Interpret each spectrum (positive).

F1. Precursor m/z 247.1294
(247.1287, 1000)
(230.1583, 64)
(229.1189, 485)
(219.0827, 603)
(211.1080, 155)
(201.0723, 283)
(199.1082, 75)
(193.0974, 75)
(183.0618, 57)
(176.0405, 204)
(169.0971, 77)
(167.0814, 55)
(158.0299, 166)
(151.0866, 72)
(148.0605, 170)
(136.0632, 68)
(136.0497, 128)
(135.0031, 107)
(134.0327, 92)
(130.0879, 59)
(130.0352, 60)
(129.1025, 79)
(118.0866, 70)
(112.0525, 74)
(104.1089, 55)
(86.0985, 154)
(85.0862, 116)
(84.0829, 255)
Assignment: Tentative composition C10H19N2O5+. This scan alone may not settle the call. tR 19 s.

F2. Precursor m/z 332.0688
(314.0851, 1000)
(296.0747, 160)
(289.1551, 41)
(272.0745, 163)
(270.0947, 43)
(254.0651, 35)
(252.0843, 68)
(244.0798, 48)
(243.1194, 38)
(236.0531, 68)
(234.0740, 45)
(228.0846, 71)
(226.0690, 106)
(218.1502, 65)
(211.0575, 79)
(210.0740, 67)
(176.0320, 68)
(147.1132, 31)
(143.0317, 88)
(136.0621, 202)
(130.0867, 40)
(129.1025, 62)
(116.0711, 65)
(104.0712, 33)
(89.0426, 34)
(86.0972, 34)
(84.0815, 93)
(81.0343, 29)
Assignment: Small ions: 129.1025 C6H13N2O+, 116.0711 C5H10NO2+, 84.0815 C5H10N+. tR 20 s.

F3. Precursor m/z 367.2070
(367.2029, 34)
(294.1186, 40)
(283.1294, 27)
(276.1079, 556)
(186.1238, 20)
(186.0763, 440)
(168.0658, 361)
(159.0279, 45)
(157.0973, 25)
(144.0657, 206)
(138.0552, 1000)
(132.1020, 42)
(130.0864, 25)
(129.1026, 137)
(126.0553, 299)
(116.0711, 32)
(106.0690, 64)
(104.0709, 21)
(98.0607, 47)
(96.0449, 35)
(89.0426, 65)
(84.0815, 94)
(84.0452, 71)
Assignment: Tentative composition C14H28N6NaO4+. This ion alone may not settle the call. Estimated probability 0.52. tR 23 s.
Peak formulas, by exact mass: m/z 84.0452 C4H6NO+; m/z 84.0815 C5H10N+; m/z 98.0607 C5H8NO+; m/z 126.0553 C6H8NO2+; m/z 129.1026 C6H13N2O+; m/z 132.1020 C6H14NO2+; m/z 138.0552 C7H8NO2+; m/z 144.0657 C6H10NO3+; m/z 168.0658 C8H10NO3+

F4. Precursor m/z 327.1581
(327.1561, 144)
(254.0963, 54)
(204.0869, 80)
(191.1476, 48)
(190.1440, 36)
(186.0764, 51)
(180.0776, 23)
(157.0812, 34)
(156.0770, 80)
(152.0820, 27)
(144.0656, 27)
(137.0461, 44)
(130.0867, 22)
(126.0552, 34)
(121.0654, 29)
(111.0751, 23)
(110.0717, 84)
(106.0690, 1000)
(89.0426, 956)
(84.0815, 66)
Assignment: Small ions: 156.0770 C6H10N3O2+, 110.0717 C5H8N3+, 84.0815 C5H10N+. Candidate ion formulas, none certain: C12H27N2O6S+ 0.11. tR 23 s.

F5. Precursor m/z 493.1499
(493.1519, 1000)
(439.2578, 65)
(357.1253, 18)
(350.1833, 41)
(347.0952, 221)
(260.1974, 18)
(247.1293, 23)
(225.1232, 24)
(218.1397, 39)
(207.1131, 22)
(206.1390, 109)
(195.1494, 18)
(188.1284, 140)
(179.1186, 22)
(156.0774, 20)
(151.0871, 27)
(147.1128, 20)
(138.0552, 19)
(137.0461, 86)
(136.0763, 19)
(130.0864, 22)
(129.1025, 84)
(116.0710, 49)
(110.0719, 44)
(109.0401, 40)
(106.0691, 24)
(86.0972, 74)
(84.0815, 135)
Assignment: Small ions: 151.0871 C8H11N2O+, 147.1128 C6H15N2O2+, 138.0552 C7H8NO2+, 137.0461 C5H5N4O+, 136.0763 C8H10NO+, 130.0864 C6H12NO2+, 129.1025 C6H13N2O+, 116.0710 C5H10NO2+, 109.0401 C5H5N2O+, 86.0972 C5H12N+, 84.0815 C5H10N+. Often a marker: 86.0972 (leucine or isoleucine immonium), 84.0815 (lysine or pipecolate immonium); isomers are possible. tR 24 s.

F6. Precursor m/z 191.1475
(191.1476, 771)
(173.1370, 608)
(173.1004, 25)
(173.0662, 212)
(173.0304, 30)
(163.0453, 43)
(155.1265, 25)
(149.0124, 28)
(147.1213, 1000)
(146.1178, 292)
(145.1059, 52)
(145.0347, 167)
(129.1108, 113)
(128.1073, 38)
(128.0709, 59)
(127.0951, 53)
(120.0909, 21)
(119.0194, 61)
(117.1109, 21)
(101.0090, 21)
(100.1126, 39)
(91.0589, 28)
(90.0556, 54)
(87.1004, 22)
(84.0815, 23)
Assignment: Precursor loses H2O to 173.1370. tR 24 s.

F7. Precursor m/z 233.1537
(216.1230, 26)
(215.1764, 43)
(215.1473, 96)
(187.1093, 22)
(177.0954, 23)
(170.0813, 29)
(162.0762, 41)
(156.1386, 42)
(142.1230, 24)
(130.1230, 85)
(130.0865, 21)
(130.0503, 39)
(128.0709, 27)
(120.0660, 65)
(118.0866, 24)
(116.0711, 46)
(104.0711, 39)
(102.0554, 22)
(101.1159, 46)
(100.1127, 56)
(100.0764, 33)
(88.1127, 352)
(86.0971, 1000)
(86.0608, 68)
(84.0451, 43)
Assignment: Small ions: 100.1127 C6H14N+, 88.1127 C5H14N+, 86.0971 C5H12N+. Often a marker: 86.0971 (leucine or isoleucine immonium); isomers are possible. tR 26 s.

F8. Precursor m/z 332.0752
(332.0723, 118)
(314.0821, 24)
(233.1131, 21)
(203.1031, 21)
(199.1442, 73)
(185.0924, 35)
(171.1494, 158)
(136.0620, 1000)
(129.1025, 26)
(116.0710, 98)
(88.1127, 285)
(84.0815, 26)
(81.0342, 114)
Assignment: Tentative composition C11H19KNO8+. This ion alone may not settle the call. Some main peaks are unassigned, so the spectrum may be mixed. tR 28 s.

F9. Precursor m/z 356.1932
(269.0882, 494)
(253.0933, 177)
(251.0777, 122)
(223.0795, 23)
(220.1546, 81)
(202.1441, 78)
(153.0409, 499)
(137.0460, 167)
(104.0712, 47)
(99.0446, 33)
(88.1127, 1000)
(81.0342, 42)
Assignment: Small ions: 137.0460 C5H5N4O+, 88.1127 C5H14N+. tR 29 s.

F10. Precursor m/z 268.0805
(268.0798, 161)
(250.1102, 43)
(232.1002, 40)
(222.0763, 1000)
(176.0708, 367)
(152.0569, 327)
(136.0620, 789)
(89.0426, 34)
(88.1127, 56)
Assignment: Precursor loses CH2O2 to 222.0763. Small ions: 136.0620 C5H6N5+. Often a marker: 136.0620 (protonated adenine); isomers are possible. tR 30 s.

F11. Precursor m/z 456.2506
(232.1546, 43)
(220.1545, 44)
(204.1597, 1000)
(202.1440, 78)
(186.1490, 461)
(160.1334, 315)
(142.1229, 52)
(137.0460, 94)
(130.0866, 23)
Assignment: Small ions: 160.1334 C8H18NO2+, 142.1229 C8H16NO+, 137.0460 C5H5N4O+. Candidate ion formulas, none certain: C25H34N3O5+ 0.08. tR 39 s.

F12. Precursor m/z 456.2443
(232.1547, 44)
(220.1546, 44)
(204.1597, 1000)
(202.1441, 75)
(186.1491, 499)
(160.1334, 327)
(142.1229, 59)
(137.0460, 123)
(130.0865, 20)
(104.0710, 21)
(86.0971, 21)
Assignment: Candidate ion formulas, none certain: C19H38NO11+ 0.81. If C19H38NO11+: peaks explained: 232.1547 C11H22NO4+, 220.1546 C10H22NO4+, 204.1597 C10H22NO3+, 202.1441 C10H20NO3+, 186.1491 C10H20NO2+, 160.1334 C8H18NO2+. tR 40 s.

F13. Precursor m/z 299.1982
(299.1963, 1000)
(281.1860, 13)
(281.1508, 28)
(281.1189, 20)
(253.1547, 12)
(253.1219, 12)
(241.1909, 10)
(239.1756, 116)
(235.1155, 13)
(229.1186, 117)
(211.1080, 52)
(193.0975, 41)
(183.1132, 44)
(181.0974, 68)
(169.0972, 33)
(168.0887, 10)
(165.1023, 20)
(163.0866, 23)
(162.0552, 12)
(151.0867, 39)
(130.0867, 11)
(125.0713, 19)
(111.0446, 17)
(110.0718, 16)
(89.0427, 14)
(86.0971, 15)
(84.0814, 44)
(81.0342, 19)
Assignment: Small ions: 130.0867 C6H12NO2+, 125.0713 C6H9N2O+, 111.0446 C6H7O2+, 86.0971 C5H12N+, 84.0814 C5H10N+, 81.0342 C5H5O+. Often a marker: 84.0814 (lysine or pipecolate immonium); isomers are possible. tR 46 s.

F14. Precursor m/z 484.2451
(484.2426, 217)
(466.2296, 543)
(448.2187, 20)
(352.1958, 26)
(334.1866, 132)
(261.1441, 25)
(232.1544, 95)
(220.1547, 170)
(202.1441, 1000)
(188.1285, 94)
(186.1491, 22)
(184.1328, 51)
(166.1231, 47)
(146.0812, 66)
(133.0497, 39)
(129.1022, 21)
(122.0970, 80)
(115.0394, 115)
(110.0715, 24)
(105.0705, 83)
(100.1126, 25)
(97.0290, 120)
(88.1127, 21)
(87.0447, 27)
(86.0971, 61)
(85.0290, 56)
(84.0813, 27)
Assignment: Small ions: 146.0812 C6H12NO3+, 122.0970 C8H12N+, 115.0394 C5H7O3+, 105.0705 C8H9+, 97.0290 C5H5O2+, 86.0971 C5H12N+, 85.0290 C4H5O2+. tR 47 s.

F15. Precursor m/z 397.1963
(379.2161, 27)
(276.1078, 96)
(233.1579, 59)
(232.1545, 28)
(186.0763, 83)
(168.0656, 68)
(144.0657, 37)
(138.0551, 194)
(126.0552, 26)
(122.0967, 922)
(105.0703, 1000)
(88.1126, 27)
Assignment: Tentative composition C19H29N2O7+. Estimated probability 0.65. tR 49 s.
Peak formulas, by exact mass: m/z 105.0703 C8H9+; m/z 122.0967 C8H12N+; m/z 138.0551 C7H8NO2+; m/z 168.0656 C8H10NO3+; m/z 186.0763 C8H12NO4+; m/z 276.1078 C11H18NO7+
Chance of each structure for C19H28N2O7 [M+H]+: CC(=O)NC1C(O)OC(CO)C(O)C1OC(C)C(=O)NC(C)c1ccccc1 (in silico), p=12%; none of these, p=88%

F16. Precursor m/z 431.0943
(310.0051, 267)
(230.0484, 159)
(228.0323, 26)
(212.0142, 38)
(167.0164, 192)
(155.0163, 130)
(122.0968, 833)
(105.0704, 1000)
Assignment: Small ions: 122.0968 C8H12N+, 105.0704 C8H9+. Candidate ion formulas, none certain: C17H23N2O7S2+ 0.18. tR 50 s.

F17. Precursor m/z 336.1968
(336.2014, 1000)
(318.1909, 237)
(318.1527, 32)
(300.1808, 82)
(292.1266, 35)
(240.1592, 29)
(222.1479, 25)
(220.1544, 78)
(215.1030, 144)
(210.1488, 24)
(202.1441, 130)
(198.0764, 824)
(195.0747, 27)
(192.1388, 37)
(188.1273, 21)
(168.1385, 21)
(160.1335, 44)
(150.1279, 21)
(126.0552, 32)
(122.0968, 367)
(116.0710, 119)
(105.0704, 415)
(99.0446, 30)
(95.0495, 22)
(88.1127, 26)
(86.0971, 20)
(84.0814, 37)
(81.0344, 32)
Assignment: Small ions: 160.1335 C8H18NO2+, 122.0968 C8H12N+, 116.0710 C5H10NO2+, 105.0704 C8H9+. tR 56 s.

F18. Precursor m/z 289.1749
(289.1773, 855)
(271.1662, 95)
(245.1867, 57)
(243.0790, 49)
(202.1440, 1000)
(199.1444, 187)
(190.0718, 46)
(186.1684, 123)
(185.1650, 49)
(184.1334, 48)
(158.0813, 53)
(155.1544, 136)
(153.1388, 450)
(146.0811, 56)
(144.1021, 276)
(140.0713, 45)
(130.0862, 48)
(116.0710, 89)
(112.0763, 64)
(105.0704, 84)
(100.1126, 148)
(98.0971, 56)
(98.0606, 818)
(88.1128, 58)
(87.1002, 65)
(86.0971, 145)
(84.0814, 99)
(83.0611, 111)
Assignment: Candidate ion formulas, none certain: C13H25N2O5+ 0.74. The first would be C13H24N2O5 as [M+H]+. If C13H25N2O5+: assigned ions: 271.1662 C13H23N2O4+, 245.1867 C12H25N2O3+, 202.1440 C10H20NO3+, 199.1444 C10H19N2O2+, 190.0718 C7H12NO5+, 185.1650 C10H21N2O+, 184.1334 C10H18NO2+, 158.0813 C7H12NO3+, 155.1544 C9H19N2+, 153.1388 C9H17N2+, 146.0811 C6H12NO3+, 144.1021 C7H14NO2+, 140.0713 C7H10NO2+, 130.0862 C6H12NO2+, 116.0710 C5H10NO2+, 112.0763 C6H10NO+, 105.0704 C8H9+, 100.1126 C6H14N+, 98.0971 C6H12N+, 98.0606 C5H8NO+, 88.1128 C5H14N+, 86.0971 C5H12N+, 84.0814 C5H10N+, 83.0611 C4H7N2+. tR 76 s.

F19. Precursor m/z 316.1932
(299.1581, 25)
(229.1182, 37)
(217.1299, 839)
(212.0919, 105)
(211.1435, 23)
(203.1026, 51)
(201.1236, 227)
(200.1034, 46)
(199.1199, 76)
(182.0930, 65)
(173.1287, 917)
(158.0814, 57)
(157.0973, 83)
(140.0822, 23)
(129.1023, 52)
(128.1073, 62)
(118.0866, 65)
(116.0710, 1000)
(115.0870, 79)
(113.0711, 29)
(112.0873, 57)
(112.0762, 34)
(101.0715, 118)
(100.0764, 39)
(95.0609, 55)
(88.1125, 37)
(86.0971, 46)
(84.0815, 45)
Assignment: Small ions: 158.0814 C7H12NO3+, 128.1073 C7H14NO+, 118.0866 C5H12NO2+, 116.0710 C5H10NO2+, 115.0870 C5H11N2O+, 112.0873 C5H10N3+, 101.0715 C4H9N2O+, 95.0609 C5H7N2+. tR 88 s.

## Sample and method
Sample origin: Mus musculus
MS platform: Q Exactive
Study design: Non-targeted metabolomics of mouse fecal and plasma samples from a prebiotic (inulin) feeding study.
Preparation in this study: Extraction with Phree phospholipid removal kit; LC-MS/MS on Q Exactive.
Treatment: inulin prebiotic
Material: feces
Extract: Phree phospholipid removal kit
Title: Plasma and Fecal Samples
Keywords: metabolomics, plasma
